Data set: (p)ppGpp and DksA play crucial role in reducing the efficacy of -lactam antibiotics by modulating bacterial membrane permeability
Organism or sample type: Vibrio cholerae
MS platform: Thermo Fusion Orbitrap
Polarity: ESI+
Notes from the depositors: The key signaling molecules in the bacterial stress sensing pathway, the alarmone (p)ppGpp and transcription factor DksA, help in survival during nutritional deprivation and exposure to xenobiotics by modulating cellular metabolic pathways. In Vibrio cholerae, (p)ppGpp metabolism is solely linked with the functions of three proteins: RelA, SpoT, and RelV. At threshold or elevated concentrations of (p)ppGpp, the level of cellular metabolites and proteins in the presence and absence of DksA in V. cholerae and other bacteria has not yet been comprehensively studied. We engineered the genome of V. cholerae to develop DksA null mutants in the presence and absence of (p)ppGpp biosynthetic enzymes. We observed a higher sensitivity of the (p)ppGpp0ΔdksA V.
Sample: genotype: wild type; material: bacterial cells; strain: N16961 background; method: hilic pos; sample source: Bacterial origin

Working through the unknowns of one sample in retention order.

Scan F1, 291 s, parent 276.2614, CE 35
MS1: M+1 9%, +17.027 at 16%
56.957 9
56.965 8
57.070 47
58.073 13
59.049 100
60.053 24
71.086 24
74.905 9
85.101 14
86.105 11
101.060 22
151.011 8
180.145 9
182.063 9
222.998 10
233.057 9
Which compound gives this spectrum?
Ion C16H35O3+, likely [M+H]+ of C16H34O3; structure open. What was isolated is the M+1 isotope of that ion. (p = 0.91)

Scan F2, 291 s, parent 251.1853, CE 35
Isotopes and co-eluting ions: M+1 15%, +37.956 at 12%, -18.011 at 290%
57.034 31 C3H5O+ (C9H22O4 lost)
59.049 100 C3H7O+ (C9H20O4 lost)
76.930 5
81.907 5
114.084 5
114.893 6
117.091 8 C6H13O2+ (C6H14O3 lost)
155.856 5
Annotation?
[M+H]+ of C12H26O5; a weak lead is Tetrapropylene glycol, CC(O)COC(C)COC(C)COC(C)CO or something close to it. (p = 0.51).
Ranked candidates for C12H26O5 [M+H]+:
Tetrapropylene glycol, CC(O)COC(C)COC(C)COC(C)CO: 38%
CC(O)COCC(C)OC(C)COCC(C)O: 7%
1-[2-[2-(2-hydroxypropoxy)propoxy]propoxy]propan-2-ol, CC(O)COCC(C)OCC(C)OCC(C)O: 6%
3-[3-[3-(3-hydroxypropoxy)propoxy]propoxy]propan-1-ol, OCCCOCCCOCCCOCCCO: 4%
other: 45%

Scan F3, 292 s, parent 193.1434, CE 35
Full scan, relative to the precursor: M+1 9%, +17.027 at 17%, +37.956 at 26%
55.594 4
55.837 4
59.049 100 C3H7O+ (C6H14O3 lost)
59.459 4
66.374 4
84.058 4
86.774 4
114.260 5
165.216 4
What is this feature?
Composition C9H21O4+; not identified further. (p = 0.96)

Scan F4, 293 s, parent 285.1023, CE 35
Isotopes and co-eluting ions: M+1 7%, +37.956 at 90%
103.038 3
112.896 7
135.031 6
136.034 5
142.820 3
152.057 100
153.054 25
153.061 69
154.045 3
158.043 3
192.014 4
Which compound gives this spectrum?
Ion C10H14N5O5+, likely [M+H]+ of C10H13N5O5; structure open. What was isolated is the M+1 isotope of that ion. (p = 0.91)

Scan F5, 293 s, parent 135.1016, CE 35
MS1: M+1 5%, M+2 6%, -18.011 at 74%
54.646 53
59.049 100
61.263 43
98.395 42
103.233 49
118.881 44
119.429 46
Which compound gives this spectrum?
Composition C6H15O3+; not identified further. This scan alone may not settle the call. Much of the strong signal is not assigned to this ion.

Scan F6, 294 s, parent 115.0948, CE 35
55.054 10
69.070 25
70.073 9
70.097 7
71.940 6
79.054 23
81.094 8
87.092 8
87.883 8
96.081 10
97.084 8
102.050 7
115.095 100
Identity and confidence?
Tentatively Caprolactam, OC1=NCCCCC1 (C6H11NO, [M+H]+). What was isolated is the M+1 isotope of that ion. (p = 0.68) The spectrum may be mixed.

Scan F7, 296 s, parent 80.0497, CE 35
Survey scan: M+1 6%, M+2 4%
51.023 1 C4H3+ (CH3N lost)
53.039 9 C4H5+ (HCN lost)
80.050 100 C5H6N+ precursor
Which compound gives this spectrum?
Composition C5H6N+; not identified further. (p = 0.99)

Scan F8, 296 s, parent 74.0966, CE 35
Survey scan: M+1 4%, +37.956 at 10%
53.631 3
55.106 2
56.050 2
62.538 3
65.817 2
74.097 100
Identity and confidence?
Tentative composition C4H12N+. This scan alone may not settle the call.

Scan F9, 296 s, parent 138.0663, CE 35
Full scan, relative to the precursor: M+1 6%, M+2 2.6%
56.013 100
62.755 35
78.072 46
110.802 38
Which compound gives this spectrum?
Composition C6H8N3O+; not identified further. This scan alone may not settle the call.

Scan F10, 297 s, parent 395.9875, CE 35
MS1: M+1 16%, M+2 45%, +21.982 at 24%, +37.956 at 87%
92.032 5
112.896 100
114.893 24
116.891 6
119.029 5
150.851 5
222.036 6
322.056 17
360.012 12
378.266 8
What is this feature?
Likely inorganic or metal-containing ion. (p = 0.80)

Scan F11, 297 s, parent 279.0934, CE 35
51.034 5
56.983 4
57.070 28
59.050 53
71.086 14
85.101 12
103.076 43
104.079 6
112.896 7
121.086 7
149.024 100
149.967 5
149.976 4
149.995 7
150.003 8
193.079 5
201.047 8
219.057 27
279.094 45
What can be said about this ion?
Tentative composition C18H16OP+. Much of the strong signal is not assigned to this ion. The spectrum may be mixed.

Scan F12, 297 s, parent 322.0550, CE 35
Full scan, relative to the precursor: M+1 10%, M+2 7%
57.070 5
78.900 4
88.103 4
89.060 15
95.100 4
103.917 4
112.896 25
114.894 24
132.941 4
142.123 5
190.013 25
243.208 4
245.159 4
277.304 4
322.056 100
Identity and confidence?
Composition C10H13KN5O5+; not identified further. Another ion of the same compound would help confirm this.

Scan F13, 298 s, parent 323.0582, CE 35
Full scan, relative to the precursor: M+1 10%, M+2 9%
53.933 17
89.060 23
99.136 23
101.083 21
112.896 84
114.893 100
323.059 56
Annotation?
Likely inorganic or metal-containing ion. This scan alone may not settle the call. (p = 0.78)

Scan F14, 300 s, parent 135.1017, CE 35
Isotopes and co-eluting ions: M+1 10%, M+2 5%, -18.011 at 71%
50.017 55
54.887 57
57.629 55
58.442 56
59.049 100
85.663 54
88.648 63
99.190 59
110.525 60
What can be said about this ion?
Composition C6H15O3+; not identified further. This scan alone may not settle the call. Much of the strong signal is not assigned to this ion.

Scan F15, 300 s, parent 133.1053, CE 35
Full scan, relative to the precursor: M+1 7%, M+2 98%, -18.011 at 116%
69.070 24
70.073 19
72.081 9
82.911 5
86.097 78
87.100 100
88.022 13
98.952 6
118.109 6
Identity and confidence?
Composition C6H14NO2+; not identified further. What was isolated is the M+1 isotope of that ion.

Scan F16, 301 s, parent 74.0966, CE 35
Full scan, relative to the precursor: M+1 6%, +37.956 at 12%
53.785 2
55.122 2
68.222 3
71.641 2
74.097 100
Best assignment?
Composition C4H12N+; not identified further. This scan alone may not settle the call.

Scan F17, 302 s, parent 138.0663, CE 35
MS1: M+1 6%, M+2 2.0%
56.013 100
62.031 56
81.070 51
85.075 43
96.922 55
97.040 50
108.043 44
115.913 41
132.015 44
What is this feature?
Tentative composition C6H8N3O+. Much of the strong signal is not assigned to this ion.

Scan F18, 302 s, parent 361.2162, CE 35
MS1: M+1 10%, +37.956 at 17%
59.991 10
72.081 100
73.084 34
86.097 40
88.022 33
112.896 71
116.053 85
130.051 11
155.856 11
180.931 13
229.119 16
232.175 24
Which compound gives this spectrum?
Composition C16H30N3O6+; not identified further. What was isolated is the M+1 isotope of that ion.

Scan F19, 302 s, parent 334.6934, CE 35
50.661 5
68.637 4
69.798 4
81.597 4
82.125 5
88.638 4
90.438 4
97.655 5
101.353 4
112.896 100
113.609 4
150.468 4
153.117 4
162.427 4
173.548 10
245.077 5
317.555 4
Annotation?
Likely inorganic or metal-containing ion. This scan alone may not settle the call. (p = 0.78)
